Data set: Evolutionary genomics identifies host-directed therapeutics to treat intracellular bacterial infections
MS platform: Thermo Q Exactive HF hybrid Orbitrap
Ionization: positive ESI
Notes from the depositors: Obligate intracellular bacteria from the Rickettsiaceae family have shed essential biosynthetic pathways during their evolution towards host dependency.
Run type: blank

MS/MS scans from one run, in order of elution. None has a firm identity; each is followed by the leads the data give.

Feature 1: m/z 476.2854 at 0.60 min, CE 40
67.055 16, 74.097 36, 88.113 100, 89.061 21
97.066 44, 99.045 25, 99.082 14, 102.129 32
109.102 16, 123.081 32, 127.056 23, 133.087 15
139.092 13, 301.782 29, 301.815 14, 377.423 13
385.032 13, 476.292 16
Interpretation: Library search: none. No confident formula. Low-mass fragments fit 133.087 C6H13O3+, 123.081 C8H11O+, 102.129 C6H16N+, 99.082 C6H11O+, 99.045 C5H7O2+, 97.066 C6H9O+, 88.113 C5H14N+. Commonly read as 133.087 (polyethylene glycol unit), though other structures fit. The spectrum may be mixed.

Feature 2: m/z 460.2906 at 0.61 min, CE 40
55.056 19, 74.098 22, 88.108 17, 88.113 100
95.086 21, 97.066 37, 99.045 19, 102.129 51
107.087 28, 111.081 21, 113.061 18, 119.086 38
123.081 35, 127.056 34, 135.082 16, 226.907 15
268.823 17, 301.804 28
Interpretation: Ion formula probably C23H42NO8+. The call may need more than this one scan. The spectrum may be mixed.
Annotated peaks: 55.056 = C4H7+; 95.086 = C7H11+; 97.066 = C6H9O+; 99.045 = C5H7O2+; 107.087 = C8H11+; 111.081 = C7H11O+; 113.061 = C6H9O2+; 119.086 = C9H11+; 123.081 = C8H11O+; 135.082 = C9H11O+

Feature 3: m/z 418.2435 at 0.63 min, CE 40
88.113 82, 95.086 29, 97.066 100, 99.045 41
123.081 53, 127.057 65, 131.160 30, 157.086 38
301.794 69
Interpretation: Ion formula probably C20H36NO8+. A better scan would help confirm this. The spectrum may be mixed.
Annotated peaks: 88.113 = C5H14N+; 95.086 = C7H11+; 97.066 = C6H9O+; 99.045 = C5H7O2+; 123.081 = C8H11O+

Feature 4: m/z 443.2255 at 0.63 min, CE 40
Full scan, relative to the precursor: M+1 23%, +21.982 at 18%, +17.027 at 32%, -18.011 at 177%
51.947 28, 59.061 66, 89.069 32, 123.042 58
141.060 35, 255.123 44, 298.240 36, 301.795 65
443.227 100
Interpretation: Ion formula probably C20H36NaO9+. A better scan would help confirm this. Much of the strong signal is not assigned to this ion.

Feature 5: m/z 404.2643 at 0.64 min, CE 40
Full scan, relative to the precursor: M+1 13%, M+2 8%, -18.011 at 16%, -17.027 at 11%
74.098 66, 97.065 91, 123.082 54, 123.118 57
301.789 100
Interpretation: Ion formula C20H38NO7+; adduct and structure open. A better scan would help confirm this.
Annotated peaks: 97.065 = C6H9O+; 123.082 = C8H11O+; 123.118 = C9H15+

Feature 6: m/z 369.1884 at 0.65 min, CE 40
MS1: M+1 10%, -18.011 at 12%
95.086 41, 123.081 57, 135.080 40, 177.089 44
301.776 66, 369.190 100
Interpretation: C17H30NaO7+; most likely C17H30O7 as [M+Na]+. No structure assigned. Another ion of the same compound would help confirm this.
Annotated peaks: 95.086 = C7H11+; 123.081 = C8H11O+; 177.089 = C9H14NaO2+; 369.190 = C17H30NaO7+ (precursor)

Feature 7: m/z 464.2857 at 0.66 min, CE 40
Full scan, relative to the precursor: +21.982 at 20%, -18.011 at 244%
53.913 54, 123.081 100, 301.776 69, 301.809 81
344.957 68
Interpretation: Ion formula probably C22H42NO9+. Another ion of the same compound would help confirm this. Much of the strong signal is not assigned to this ion.

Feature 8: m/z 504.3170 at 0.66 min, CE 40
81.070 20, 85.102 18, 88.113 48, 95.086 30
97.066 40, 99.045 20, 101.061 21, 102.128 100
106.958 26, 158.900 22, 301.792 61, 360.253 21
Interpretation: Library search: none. No confident formula. Low-mass fragments fit 102.128 C6H16N+, 99.045 C5H7O2+, 97.066 C6H9O+, 95.086 C7H11+, 88.113 C5H14N+, 85.102 C6H13+, 81.070 C6H9+. The spectrum may be mixed.

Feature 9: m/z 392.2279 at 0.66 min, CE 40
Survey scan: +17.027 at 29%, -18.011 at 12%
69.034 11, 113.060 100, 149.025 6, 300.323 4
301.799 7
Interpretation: [M+NH4]+ of C18H30O8; a weak lead is C=C(C)C(=O)OCCOCCOCCOCCOCCOC(=O)C(=C)C or something close to it.
Annotated peaks: 69.034 = C4H5O+; 113.060 = C6H9O2+; 149.025 = C8H5O3+
Candidates for C18H30O8 [M+NH4]+, with the chance of each: C=C(C)C(=O)OCCOCCOCCOCCOCCOC(=O)C(=C)C 0.37; other 0.63

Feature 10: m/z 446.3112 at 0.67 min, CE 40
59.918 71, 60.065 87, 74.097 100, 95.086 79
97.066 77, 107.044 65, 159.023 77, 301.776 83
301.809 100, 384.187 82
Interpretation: Ion formula probably C23H44NO7+. A better scan would help confirm this. Much of the strong signal is not assigned to this ion. The spectrum may be mixed.

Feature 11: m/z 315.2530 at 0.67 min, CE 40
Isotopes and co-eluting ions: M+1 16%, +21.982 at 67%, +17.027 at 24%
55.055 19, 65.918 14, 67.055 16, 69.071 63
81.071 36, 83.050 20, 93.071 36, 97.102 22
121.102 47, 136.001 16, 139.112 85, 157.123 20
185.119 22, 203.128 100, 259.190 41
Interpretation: Likely Dibutyl sebacate, CCCCOC(=O)CCCCCCCCC(=O)OCCCC (C18H34O4, [M+H]+). Class: Fatty Acyls.
Annotated peaks: 55.055 = C4H7+; 67.055 = C5H7+; 69.071 = C5H9+; 81.071 = C6H9+; 83.050 = C5H7O+; 93.071 = C7H9+; 97.102 = C7H13+; 121.102 = C9H13+; 139.112 = C9H15O+; 157.123 = C9H17O2+; 185.119 = C10H17O3+
Candidates for C18H34O4 [M+H]+, with the chance of each: Dibutyl sebacate, CCCCOC(=O)CCCCCCCCC(=O)OCCCC 0.88; other 0.12

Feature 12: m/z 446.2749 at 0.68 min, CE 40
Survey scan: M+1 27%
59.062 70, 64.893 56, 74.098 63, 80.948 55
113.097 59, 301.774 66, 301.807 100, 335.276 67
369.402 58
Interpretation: Ion formula probably C22H40NO8+. A better scan would help confirm this. Much of the strong signal is not assigned to this ion.

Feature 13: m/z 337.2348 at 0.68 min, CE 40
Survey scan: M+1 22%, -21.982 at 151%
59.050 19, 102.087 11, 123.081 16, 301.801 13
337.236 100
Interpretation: Likely Dibutyl sebacate, CCCCOC(=O)CCCCCCCCC(=O)OCCCC (C18H34O4, [M+Na]+). Another ion of the same compound would help confirm this.
Annotated peaks: 59.050 = C3H7O+; 123.081 = C8H11O+; 337.236 = C18H34NaO4+ (precursor)

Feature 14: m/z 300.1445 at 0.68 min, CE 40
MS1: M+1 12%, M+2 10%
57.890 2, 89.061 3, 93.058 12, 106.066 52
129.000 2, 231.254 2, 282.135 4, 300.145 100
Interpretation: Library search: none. Tentative formulas, best first: C14H22NO6+ (67% of fragment height). If right, neutral C14H21NO6, [M+H]+. Under C14H22NO6+: fragments: 282.135 C14H20NO5+, 106.066 C7H8N+, 89.061 C4H9O2+.

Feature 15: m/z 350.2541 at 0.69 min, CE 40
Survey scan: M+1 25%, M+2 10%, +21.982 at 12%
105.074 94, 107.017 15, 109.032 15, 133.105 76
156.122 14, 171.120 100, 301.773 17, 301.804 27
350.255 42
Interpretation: Ion formula C17H36NO6+; adduct and structure open. Another ion of the same compound would help confirm this. Much of the strong signal is not assigned to this ion.
